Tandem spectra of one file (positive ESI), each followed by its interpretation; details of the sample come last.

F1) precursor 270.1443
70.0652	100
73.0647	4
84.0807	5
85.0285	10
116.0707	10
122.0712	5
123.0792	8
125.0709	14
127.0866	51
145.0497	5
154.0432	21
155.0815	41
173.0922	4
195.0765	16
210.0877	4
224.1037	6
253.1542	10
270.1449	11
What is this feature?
Likely Gly-Pro-Pro, NCC(=O)N1CCCC1C(=O)N1CCCC1C(=O)O or a close isomer (C12H19N3O4, [M+H]+). Likely class: Polypeptides. Confidence 0.77. RT = 1.2 min.
Possible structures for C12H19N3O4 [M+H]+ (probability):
  Gly-Pro-Pro, NCC(=O)N1CCCC1C(=O)N1CCCC1C(=O)O, p=0.77
  something else, p=0.23
Annotated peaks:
  70.0652 C4H8N+
  73.0647 C4H9O+
  84.0807 C5H10N+
  85.0285 C4H5O2+
  116.0707 C5H10NO2+
  122.0712 C6H8N3+
  125.0709 C6H9N2O+
  127.0866 C6H11N2O+
  145.0497 C6H9O4+
  155.0815 C7H11N2O2+
  195.0765 C9H11N2O3+ (C3H9NO lost)
  224.1037 C10H14N3O3+ (C2H6O lost)
  270.1449 precursor

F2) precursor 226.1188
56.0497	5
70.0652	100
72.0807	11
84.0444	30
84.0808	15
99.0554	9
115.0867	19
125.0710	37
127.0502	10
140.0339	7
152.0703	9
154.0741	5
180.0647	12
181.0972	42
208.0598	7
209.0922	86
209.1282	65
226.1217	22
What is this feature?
C10H16N3O3+; most likely C10H15N3O3 as [M+H]+. No structure assigned. Confidence 0.78. RT = 1.2 min.
Possible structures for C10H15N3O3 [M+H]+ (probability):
  NC(=O)CCC1NC(=O)C2CCCN2C1=O (in silico), p=0.15
  NC(=O)C1CCC(=O)N2CCCC2C(=O)N1, p=0.05
  something else, p=0.80
Annotated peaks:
  56.0497 C3H6N+
  70.0652 C4H8N+
  72.0807 C4H10N+
  84.0444 C4H6NO+
  84.0808 C5H10N+
  99.0554 C4H7N2O+
  115.0867 C5H11N2O+
  125.0710 C6H9N2O+
  127.0502 C5H7N2O2+ (C5H9NO lost)
  140.0339 C6H6NO3+ (C4H10N2 lost)
  152.0703 C8H10NO2+ (C2H6N2O lost)
  180.0647 C9H10NO3+ (CH6N2 lost)
  181.0972 C9H13N2O2+ (CH3NO lost)
  209.0922 C10H13N2O3+ (NH3 lost)

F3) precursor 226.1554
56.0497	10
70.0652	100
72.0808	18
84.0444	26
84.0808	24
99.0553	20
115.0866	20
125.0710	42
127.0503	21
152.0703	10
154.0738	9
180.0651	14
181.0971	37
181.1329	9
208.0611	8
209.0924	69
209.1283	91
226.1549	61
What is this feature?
Ion formula probably C11H20N3O2+. This scan alone may not settle the call. Confidence 0.87. RT = 1.3 min.
Annotated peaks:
  56.0497 C3H6N+
  70.0652 C4H8N+
  72.0808 C4H10N+
  84.0444 C4H6NO+
  84.0808 C5H10N+
  99.0553 C4H7N2O+
  115.0866 C5H11N2O+
  125.0710 C6H9N2O+
  127.0503 C5H7N2O2+ (C6H13N lost)
  152.0703 C8H10NO2+ (C3H10N2 lost)
  181.0971 C9H13N2O2+ (C2H7N lost)
  181.1329 C10H17N2O+ (CH3NO lost)
  209.1283 C11H17N2O2+ (NH3 lost)
  226.1549 precursor

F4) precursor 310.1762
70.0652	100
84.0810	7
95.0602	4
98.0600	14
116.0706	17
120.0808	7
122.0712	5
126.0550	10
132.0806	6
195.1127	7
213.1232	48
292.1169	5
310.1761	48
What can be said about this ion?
Likely Pro-Pro-Pro, O=C(O)C1CCCN1C(=O)C1CCCN1C(=O)C1CCCN1 or a close isomer (C15H23N3O4, [M+H]+). Confidence 0.77. RT = 1.5 min.
Possible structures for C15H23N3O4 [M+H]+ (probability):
  Pro-Pro-Pro, O=C(O)C1CCCN1C(=O)C1CCCN1C(=O)C1CCCN1, p=0.77
  something else, p=0.23
Annotated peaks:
  70.0652 C4H8N+
  84.0810 C5H10N+
  98.0600 C5H8NO+
  116.0706 C5H10NO2+
  120.0808 C8H10N+
  122.0712 C6H8N3+
  126.0550 C6H8NO2+
  132.0806 C9H10N+
  195.1127 C10H15N2O2+
  213.1232 C10H17N2O3+ (C5H7NO lost)
  310.1761 precursor

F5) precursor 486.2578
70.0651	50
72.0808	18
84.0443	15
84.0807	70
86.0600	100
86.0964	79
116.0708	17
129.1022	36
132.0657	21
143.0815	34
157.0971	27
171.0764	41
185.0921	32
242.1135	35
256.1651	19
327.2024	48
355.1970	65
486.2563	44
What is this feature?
Fragments with one fitting formula: 171.0764 C7H11N2O3+, 157.0971 C7H13N2O2+, 143.0815 C6H11N2O2+, 132.0657 C5H10NO3+, 129.1022 C6H13N2O+, 116.0708 C5H10NO2+, 86.0964 C5H12N+, 86.0600 C4H8NO+, 84.0807 C5H10N+, 84.0443 C4H6NO+, 72.0808 C4H10N+, 70.0651 C4H8N+. RT = 3.2 min

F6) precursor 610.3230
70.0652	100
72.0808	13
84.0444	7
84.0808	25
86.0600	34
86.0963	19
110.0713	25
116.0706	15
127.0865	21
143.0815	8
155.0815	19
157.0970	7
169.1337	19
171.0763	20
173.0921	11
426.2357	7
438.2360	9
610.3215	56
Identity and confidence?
C27H44N7O9+; most likely C27H43N7O9 as [M+H]+. No structure assigned. Confidence 0.89. RT = 3.3 min.
Annotated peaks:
  70.0652 C4H8N+
  72.0808 C4H10N+
  84.0444 C4H6NO+
  84.0808 C5H10N+
  86.0600 C4H8NO+
  86.0963 C5H12N+
  110.0713 C5H8N3+
  116.0706 C5H10NO2+
  127.0865 C6H11N2O+
  143.0815 C6H11N2O2+
  155.0815 C7H11N2O2+
  157.0970 C7H13N2O2+
  169.1337 C9H17N2O+
  171.0763 C7H11N2O3+
  173.0921 C7H13N2O3+
  426.2357 C19H32N5O6+
  610.3215 precursor

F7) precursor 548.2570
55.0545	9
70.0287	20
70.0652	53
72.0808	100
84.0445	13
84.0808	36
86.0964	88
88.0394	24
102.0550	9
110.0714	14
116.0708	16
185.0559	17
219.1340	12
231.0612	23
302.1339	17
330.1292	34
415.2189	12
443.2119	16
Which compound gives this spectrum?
Ion formula probably C22H38N5O11+. Another ion of the same compound would help confirm this. Confidence 0.90. RT = 3.4 min.
Annotated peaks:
  55.0545 C4H7+
  70.0287 C3H4NO+
  70.0652 C4H8N+
  72.0808 C4H10N+
  84.0445 C4H6NO+
  84.0808 C5H10N+
  86.0964 C5H12N+
  88.0394 C3H6NO2+
  102.0550 C4H8NO2+
  110.0714 C5H8N3+
  116.0708 C5H10NO2+
  185.0559 C7H9N2O4+
  219.1340 C9H19N2O4+
  231.0612 C8H11N2O6+
  302.1339 C12H20N3O6+
  330.1292 C13H20N3O7+
  443.2119 C19H31N4O8+

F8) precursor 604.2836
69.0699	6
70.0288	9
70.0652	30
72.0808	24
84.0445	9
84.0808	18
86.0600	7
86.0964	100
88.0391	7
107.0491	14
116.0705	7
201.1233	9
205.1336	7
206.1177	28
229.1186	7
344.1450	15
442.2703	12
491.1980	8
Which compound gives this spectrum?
Fragments with one fitting formula: 116.0705 C5H10NO2+, 88.0391 C3H6NO2+, 86.0964 C5H12N+, 86.0600 C4H8NO+, 84.0808 C5H10N+, 84.0445 C4H6NO+, 72.0808 C4H10N+, 70.0652 C4H8N+, 70.0288 C3H4NO+, 69.0699 C5H9+. RT = 3.5 min

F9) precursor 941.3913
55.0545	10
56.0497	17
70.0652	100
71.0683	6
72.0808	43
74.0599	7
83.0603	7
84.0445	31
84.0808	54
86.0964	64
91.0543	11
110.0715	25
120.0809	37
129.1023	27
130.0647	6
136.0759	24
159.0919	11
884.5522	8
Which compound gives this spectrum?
Fragments with one fitting formula: 159.0919 C10H11N2+, 136.0759 C8H10NO+, 130.0647 C9H8N+, 129.1023 C6H13N2O+, 120.0809 C8H10N+, 91.0543 C7H7+, 86.0964 C5H12N+, 84.0808 C5H10N+, 84.0445 C4H6NO+, 83.0603 C4H7N2+, 74.0599 C3H8NO+, 72.0808 C4H10N+, 70.0652 C4H8N+, 56.0497 C3H6N+, 55.0545 C4H7+. RT = 5.1 min

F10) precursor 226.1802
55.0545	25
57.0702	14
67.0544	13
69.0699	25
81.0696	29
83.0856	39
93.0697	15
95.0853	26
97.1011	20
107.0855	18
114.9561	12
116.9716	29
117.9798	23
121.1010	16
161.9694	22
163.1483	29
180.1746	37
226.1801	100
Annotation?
Ion formula probably C13H24NO2+. Confidence 0.81. RT = 5.4 min.
Possible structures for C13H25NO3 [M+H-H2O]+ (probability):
  13-amino-13-oxotridecanoic acid, NC(=O)CCCCCCCCCCCC(=O)O (in silico), p=0.11
  something else, p=0.89
Annotated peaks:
  55.0545 C4H7+
  57.0702 C4H9+
  67.0544 C5H7+
  69.0699 C5H9+
  81.0696 C6H9+
  83.0856 C6H11+
  93.0697 C7H9+
  95.0853 C7H11+
  97.1011 C7H13+
  107.0855 C8H11+
  121.1010 C9H13+
  163.1483 C12H19+ (CH5NO2 lost)
  180.1746 C12H22N+ (CH2O2 lost)
  226.1801 precursor

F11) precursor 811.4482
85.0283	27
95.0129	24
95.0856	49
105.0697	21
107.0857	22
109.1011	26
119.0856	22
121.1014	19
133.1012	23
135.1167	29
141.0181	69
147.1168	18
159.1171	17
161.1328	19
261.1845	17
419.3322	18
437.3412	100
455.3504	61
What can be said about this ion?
Fragments with one fitting formula: 161.1328 C12H17+, 159.1171 C12H15+, 147.1168 C11H15+, 135.1167 C10H15+, 133.1012 C10H13+, 121.1014 C9H13+, 119.0856 C9H11+, 109.1011 C8H13+, 107.0857 C8H11+, 105.0697 C8H9+, 95.0856 C7H11+, 95.0129 C5H3O2+, 85.0283 C4H5O2+. RT = 5.4 min

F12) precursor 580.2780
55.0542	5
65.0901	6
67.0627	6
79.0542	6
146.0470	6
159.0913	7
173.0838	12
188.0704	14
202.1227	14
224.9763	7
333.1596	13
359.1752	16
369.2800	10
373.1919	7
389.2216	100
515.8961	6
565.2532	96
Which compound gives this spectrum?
Fragments with one fitting formula: 159.0913 C10H11N2+, 79.0542 C6H7+. RT = 6.9 min

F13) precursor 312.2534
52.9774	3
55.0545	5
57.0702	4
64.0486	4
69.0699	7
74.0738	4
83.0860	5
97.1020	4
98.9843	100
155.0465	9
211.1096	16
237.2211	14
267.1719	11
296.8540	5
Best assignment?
Ion formula probably C18H34NO3+. This spectrum alone may not be enough to confirm it. Some main peaks are unassigned, so the spectrum may be mixed. RT = 7.2 min

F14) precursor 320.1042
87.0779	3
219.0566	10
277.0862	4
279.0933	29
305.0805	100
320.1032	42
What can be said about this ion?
Candidate ion formulas, none certain: C17H19ClNO3+ 0.11. RT = 7.3 min

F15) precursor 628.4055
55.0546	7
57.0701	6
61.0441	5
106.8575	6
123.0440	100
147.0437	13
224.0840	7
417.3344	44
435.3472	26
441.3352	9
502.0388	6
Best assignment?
Fragments with one fitting formula: 123.0440 C7H7O2+, 57.0701 C4H9+, 55.0546 C4H7+. RT = 7.9 min

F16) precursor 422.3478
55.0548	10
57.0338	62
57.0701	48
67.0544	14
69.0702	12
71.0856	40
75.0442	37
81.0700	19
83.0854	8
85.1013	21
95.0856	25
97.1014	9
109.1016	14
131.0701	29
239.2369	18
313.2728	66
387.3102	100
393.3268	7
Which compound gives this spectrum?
[M+NH4]+ of C22H44O6; a weak lead is [3-(2,3-dihydroxypropoxy)-2-hydroxypropyl] hexadecanoate, CCCCCCCCCCCCCCCC(=O)OCC(O)COCC(O)CO or something close to it. Likely class: Glycerolipids. Confidence 0.52. RT = 8.3 min.
Possible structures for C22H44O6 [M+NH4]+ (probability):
  [3-(2,3-dihydroxypropoxy)-2-hydroxypropyl] hexadecanoate, CCCCCCCCCCCCCCCC(=O)OCC(O)COCC(O)CO, p=0.42
  CC(C)CCCCCCCCCCCCC(=O)OCC(O)COCC(O)CO, p=0.05
  CCCCCCCCCCCCCCCC(=O)OC(CO)COCC(O)CO (in silico), p=0.05
  [2-(2,3-dihydroxypropoxy)-3-hydroxypropyl] hexadecanoate, CCCCCCCCCCCCCCCC(=O)OCC(CO)OCC(O)CO, p=0.04
  something else, p=0.44
Annotated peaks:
  55.0548 C4H7+
  57.0338 C3H5O+
  57.0701 C4H9+
  67.0544 C5H7+
  69.0702 C5H9+
  71.0856 C5H11+
  75.0442 C3H7O2+
  81.0700 C6H9+
  83.0854 C6H11+
  85.1013 C6H13+
  95.0856 C7H11+
  97.1014 C7H13+
  109.1016 C8H13+
  131.0701 C6H11O3+
  313.2728 C19H37O3+
  387.3102 C22H43O5+ (H2O + NH3 lost)

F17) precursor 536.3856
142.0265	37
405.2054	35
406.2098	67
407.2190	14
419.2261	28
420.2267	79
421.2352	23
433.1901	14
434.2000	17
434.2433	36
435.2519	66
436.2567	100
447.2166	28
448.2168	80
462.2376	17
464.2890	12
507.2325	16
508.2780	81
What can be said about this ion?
Composition C31H55NO4P+; not identified further. This scan alone may not settle the call. RT = 8.7 min

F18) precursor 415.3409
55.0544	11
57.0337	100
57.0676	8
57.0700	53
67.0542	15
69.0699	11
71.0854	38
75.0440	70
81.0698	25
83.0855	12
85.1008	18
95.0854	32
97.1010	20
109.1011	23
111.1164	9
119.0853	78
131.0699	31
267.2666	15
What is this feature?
C24H47O5+; most likely C24H46O5 as [M+H]+. No structure assigned. Likely class: Glycerolipids. Confidence 0.80. RT = 8.9 min.
Possible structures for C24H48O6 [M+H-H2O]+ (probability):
  3-(2,3-Dihydroxypropoxy)-2-hydroxypropyl stearate, CCCCCCCCCCCCCCCCCC(=O)OCC(O)COCC(O)CO, p=0.11
  [2-(2,3-dihydroxypropoxy)-3-hydroxypropyl] octadecanoate, CCCCCCCCCCCCCCCCCC(=O)OCC(CO)OCC(O)CO, p=0.03
  something else, p=0.86
Annotated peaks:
  55.0544 C4H7+
  57.0337 C3H5O+
  57.0700 C4H9+
  67.0542 C5H7+
  69.0699 C5H9+
  71.0854 C5H11+
  75.0440 C3H7O2+
  81.0698 C6H9+
  83.0855 C6H11+
  85.1008 C6H13+
  95.0854 C7H11+
  97.1010 C7H13+
  109.1011 C8H13+
  111.1164 C8H15+
  119.0853 C9H11+
  131.0699 C6H11O3+

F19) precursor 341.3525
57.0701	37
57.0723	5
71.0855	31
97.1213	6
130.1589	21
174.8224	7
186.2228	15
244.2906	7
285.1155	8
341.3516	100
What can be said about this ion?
C21H45N2O+; most likely C21H44N2O as [M+H]+. No structure assigned. Likely class: Organic carbonic acids and derivatives. This scan alone may not settle the call. Confidence 0.90. RT = 9.0 min.
Possible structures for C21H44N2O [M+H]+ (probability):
  1,1-dibutyl-3-dodecylurea, CCCCCCCCCCCCNC(=O)N(CCCC)CCCC, p=0.39
  something else, p=0.61
Annotated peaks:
  57.0701 C4H9+
  71.0855 C5H11+
  130.1589 C8H20N+
  341.3516 precursor

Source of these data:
Sample origin: Mus musculus
Mass spectrometer: Q Exactive
Material: feces
Method: Q Exactive
Strain: C57BL/6J
Title: Hyperglycemic Gut Antibiotic Resilience
Keywords: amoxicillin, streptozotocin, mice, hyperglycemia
